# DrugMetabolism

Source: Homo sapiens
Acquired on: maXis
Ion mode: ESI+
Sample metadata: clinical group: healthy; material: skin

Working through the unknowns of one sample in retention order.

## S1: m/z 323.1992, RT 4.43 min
strong (50-100%): 136.996,211.072 [C7H16O5P+]
medium (10-50%): 155.009 [C3H8O5P+],193.062 [C7H14O4P+],212.076,267.137 [C11H24O5P+ (loss of C4H8)],323.198 [precursor]
weak (0-10%): 249.126,268.139,321.193
What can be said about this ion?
C15H32O5P+; most likely C15H31O5P as [M+H]+. No structure assigned. A better scan would help confirm this.

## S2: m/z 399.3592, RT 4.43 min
strong (50-100%): 296.295 [C19H38NO+]
medium (10-50%): 297.299,399.359 [precursor]
weak (0-10%): 298.302
Which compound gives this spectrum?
[M+H]+ of C23H46N2O3; probably pendecamaine, CCCCCCCCCCCCCCCC(=O)NCCC[N+](C)(C)CC(=O)[O-] or a near isomer. Likely class: Carboxylic acids and derivatives.
Structure candidates for C23H46N2O3 [M+H]+, most likely first: pendecamaine, CCCCCCCCCCCCCCCC(=O)NCCC[N+](C)(C)CC(=O)[O-] 80%; none of these 20%

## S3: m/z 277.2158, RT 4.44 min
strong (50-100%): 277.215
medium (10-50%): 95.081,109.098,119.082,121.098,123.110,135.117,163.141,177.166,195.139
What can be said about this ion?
Best ion formula, uncertain: C18H29O2+. A better scan would help confirm this.

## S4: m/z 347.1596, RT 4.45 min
strong (50-100%): 347.160 [precursor]
medium (10-50%): 235.034 [C6H13NaO6P+],291.096 [C10H21NaO6P+ (loss of C4H8)]
weak (0-10%): 97.094,167.108,237.081,271.129 [C10H24O6P+ (loss of C4H5Na)],282.137,339.121,345.174
What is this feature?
Best ion formula, uncertain: C14H29NaO6P+. A better scan would help confirm this.

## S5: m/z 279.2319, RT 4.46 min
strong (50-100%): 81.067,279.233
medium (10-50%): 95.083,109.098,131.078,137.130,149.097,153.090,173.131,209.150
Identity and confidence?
Composition C18H31O2+; not identified further. Some main peaks are unassigned, so the spectrum may be mixed.

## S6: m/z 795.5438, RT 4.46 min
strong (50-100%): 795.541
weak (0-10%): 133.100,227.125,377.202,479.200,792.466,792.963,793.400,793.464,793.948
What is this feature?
Best ion formula, uncertain: C39H80NaO14+. Another ion of the same compound would help confirm this.

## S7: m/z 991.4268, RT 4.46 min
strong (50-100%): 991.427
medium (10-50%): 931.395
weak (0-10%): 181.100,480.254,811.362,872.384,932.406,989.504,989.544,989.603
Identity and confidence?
Neutral losses: C2H4O2 to 931.395, C6H12O6 to 811.362.

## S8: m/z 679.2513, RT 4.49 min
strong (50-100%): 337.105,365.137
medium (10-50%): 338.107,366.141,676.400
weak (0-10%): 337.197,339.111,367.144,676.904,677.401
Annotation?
Tentative formulas, best first: C40H39O10+ 0.17.

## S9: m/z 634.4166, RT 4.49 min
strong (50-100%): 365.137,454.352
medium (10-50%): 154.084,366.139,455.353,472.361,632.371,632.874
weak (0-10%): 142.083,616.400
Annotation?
Neutral losses: C6H10O5 to 472.361, C6H12O6 to 454.352.

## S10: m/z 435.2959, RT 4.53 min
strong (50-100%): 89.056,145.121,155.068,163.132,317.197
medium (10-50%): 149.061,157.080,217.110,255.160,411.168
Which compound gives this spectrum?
Composition C22H43O8+; not identified further. A better scan would help confirm this.

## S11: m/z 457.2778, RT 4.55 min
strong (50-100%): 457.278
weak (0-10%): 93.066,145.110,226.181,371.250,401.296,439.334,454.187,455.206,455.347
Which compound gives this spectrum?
Composition C22H42NaO8+; not identified further. Another ion of the same compound would help confirm this.

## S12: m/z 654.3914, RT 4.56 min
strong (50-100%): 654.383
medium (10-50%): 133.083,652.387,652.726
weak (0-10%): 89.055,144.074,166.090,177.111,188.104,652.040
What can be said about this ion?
By mass alone: 144.074 C5H10N3O2+.

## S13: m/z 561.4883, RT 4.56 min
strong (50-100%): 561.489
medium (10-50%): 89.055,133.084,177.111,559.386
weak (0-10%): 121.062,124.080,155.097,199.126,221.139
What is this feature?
Best ion formula, uncertain: C36H65O4+. A better scan would help confirm this.

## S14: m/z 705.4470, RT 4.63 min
strong (50-100%): 365.137 [C22H21O5+]
medium (10-50%): 133.083,366.140
weak (0-10%): 89.056,177.112 [C8H17O4+],221.138 [C10H21O5+],243.152,291.233 [C19H31O2+],702.936,703.443
What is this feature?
Best ion formula, uncertain: C36H65O13+.
Structure candidates for C36H64O13 [M+H]+, most likely first: CC(C)(C)CC(C)(C)c1ccc(OCCOCCOCCOCCOCCOCCOCCOCCOCCOCCOCC(=O)O)cc1 10%; CCCCCCCCCc1ccc(OCCOCCOCCOCCOCCOCCOCCOCCOCCOCCOC(=O)O)cc1 (in silico) 8%; none of these 82%

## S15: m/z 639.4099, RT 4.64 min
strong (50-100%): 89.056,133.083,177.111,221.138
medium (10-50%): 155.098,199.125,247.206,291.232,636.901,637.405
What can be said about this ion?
Unknown.

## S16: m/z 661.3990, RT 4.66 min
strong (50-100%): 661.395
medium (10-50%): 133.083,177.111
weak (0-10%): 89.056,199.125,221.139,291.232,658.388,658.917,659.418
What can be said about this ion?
Best ion formula, uncertain: C30H61O15+.

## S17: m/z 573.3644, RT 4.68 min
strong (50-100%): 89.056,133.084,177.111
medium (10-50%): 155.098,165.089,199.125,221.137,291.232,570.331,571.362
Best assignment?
Best ion formula, uncertain: C30H53O10+. A better scan would help confirm this.

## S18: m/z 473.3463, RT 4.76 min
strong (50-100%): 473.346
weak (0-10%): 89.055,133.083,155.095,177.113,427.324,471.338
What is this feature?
Best ion formula, uncertain: C26H49O7+. A better scan would help confirm this.

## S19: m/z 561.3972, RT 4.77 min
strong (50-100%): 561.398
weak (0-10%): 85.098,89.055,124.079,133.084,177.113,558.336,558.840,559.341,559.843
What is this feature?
Best ion formula, uncertain: C28H58NaO9+.

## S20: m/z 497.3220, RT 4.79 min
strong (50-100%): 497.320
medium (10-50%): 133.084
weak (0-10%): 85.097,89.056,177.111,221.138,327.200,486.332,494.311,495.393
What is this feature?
Unknown.

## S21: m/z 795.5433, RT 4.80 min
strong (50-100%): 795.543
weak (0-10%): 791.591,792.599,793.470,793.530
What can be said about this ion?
Best ion formula, uncertain: C39H80NaO14+. Another ion of the same compound would help confirm this.

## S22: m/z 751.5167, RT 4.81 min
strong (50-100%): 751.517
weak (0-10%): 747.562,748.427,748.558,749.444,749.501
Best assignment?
Composition C37H76NaO13+; not identified further. Another ion of the same compound would help confirm this.

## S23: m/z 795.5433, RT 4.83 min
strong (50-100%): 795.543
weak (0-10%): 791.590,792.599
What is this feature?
Best ion formula, uncertain: C39H80NaO14+. Another ion of the same compound would help confirm this.

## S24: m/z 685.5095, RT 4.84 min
strong (50-100%): 133.084 [C6H13O3+],685.509 [precursor]
medium (10-50%): 89.056,113.129,177.111 [C8H17O4+],221.136 [C10H21O5+],265.165 [C12H25O6+],315.291 [C19H39O3+],503.309 [C22H47O12+],683.432
Identity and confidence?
[M+H]+ of C35H72O12; a weak lead is CCCCCCCCCCCCCOCCOCCOCCOCCOCCOCCOCCOCCOCCOCCOCCO or something close to it. Likely class: Organooxygen compounds.
Structure candidates for C35H72O12 [M+H]+, most likely first: CCCCCCCCCCCCCOCCOCCOCCOCCOCCOCCOCCOCCOCCOCCOCCO 37%; CC(C)CCCCCCCCCCOCCOCCOCCOCCOCCOCCOCCOCCOCCOCCOCCO 4%; none of these 59%

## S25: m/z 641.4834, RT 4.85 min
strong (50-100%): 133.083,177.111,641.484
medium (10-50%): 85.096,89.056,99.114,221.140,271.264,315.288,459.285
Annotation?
Best ion formula, uncertain: C33H69O11+. A better scan would help confirm this.

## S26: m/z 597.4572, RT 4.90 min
strong (50-100%): 133.083,177.111 [C8H17O4+],597.458 [precursor]
medium (10-50%): 85.097,89.056,113.130,221.139 [C10H21O5+],271.264 [C17H35O2+],315.291 [C19H39O3+],415.256 [C18H39O10+]
Which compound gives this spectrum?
C31H65O10+; most likely C31H64O10 as [M+H]+. No structure assigned.
Structure candidates for C31H64O10 [M+H]+, most likely first: CCCCCCCCCCCCCOCCOCCOCCOCCOCCOCCOCCOCCOCCO 35%; CCCCCCCCCCC(C)COCCOCCOCCOCCOCCOCCOCCOCCOCCO 4%; CC(C)CCCCCCCCCCOCCOCCOCCOCCOCCOCCOCCOCCOCCO 4%; CCCCCCCC(CCCCC)OCCOCCOCCOCCOCCOCCOCCOCCOCCO 3%; none of these 54%

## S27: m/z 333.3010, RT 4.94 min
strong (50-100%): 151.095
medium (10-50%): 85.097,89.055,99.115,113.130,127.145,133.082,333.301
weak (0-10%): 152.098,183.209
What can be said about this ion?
Best ion formula, uncertain: C19H41O4+. A better scan would help confirm this.

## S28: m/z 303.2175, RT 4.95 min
strong (50-100%): 89.019,145.084 [C7H13O3+]
medium (10-50%): 201.147 [C11H21O3+]
weak (0-10%): 90.023,146.089,173.080,191.090,202.149
Identity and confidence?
Likely dibutyl 2-butoxybutanedioate, CCCCOC(=O)CC(OCCCC)C(=O)OCCCC (C16H30O5, [M+H]+).
Structure candidates for C16H30O5 [M+H]+, most likely first: dibutyl 2-butoxybutanedioate, CCCCOC(=O)CC(OCCCC)C(=O)OCCCC 72%; bis(2-methylpropyl) 2-(2-methylpropoxy)butanedioate, CC(C)COC(=O)CC(OCC(C)C)C(=O)OCC(C)C 3%; none of these 25%

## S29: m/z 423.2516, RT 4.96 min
strong (50-100%): 180.989 [C4H6O6P+]
medium (10-50%): 162.978 [C4H4O5P+],199.000,237.052 [C8H14O6P+],293.115 [C12H22O6P+],311.126 [C12H24O7P+],367.189 [C16H32O7P+ (loss of C4H8)],423.252 [precursor]
weak (0-10%): 152.993 [C3H6O5P+],349.178 [C16H30O6P+ (loss of C4H10O)]
Best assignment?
Likely dibutyl 2-dibutoxyphosphorylbutanedioate, CCCCOC(=O)CC(C(=O)OCCCC)P(=O)(OCCCC)OCCCC (C20H39O7P, [M+H]+).
Structure candidates for C20H39O7P [M+H]+, most likely first: dibutyl 2-dibutoxyphosphorylbutanedioate, CCCCOC(=O)CC(C(=O)OCCCC)P(=O)(OCCCC)OCCCC 76%; none of these 24%

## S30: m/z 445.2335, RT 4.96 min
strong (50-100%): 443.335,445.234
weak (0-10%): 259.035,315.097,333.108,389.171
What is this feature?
Best ion formula, uncertain: C20H39NaO7P+. Some main peaks are unassigned, so the spectrum may be mixed.

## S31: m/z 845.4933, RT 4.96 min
strong (50-100%): 423.252
medium (10-50%): 180.988 [C4H6O6P+],237.052,293.115,311.125,349.178,367.189,424.255
weak (0-10%): 199.000,425.257
Annotation?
Best ion formula, uncertain: C40H79O14P2+.

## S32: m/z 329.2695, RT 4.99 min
strong (50-100%): 219.210 [C16H27+],237.222 [C16H29O+ (loss of C3H8O3)]
medium (10-50%): 121.099 [C9H13+],123.114,135.113,137.130 [C10H17+],238.225,255.231 [C16H31O2+ (loss of C3H6O2)],311.260,329.271
Identity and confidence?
Likely the lipid MG 16:1 (C19H36O4, [M+H]+).

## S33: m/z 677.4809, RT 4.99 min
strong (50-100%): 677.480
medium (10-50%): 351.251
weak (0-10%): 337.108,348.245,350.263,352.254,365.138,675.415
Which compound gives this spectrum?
C34H70NaO11+; most likely C34H70O11 as [M+Na]+. No structure assigned. Another ion of the same compound would help confirm this.

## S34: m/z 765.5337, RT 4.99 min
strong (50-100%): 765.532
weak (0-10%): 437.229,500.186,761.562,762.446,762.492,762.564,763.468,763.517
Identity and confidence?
Best ion formula, uncertain: C42H79NaO8P+. Another ion of the same compound would help confirm this.
